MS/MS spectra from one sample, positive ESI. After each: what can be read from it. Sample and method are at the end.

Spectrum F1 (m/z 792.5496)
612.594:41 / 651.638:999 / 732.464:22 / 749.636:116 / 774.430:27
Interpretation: Tentative composition C45H79NO8P+. Some main peaks are unassigned, so the spectrum may be mixed. Eluted at 84.2 min.

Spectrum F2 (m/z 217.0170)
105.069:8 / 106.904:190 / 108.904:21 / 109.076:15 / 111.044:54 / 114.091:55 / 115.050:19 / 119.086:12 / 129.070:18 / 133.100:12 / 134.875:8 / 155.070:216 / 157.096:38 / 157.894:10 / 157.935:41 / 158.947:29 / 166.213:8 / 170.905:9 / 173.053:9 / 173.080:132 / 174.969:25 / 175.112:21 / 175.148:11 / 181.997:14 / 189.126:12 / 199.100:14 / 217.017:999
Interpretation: Small ions: 111.044 C6H7O2+. Eluted at 84.2 min.

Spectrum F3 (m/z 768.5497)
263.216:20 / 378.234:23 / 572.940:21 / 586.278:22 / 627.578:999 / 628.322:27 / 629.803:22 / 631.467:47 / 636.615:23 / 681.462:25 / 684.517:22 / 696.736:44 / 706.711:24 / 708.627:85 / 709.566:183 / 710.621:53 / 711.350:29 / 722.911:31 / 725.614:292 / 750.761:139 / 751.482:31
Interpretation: Tentative composition C43H79NO8P+. Eluted at 84.3 min.

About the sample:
Organism: Mus musculus
Instrument: LTQ Orbitrap Velos
Sample metadata: method: LC-MS/MS lipidomics, positive mode, C18 150 mm; strain: C57BL/6J; extract: MPLEx chloroform/methanol, lipid phase; material: brain cortex; time: 2 days; treatment: mock (PBS)
Dataset: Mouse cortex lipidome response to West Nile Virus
Keywords: omics, lipidomics, WNV
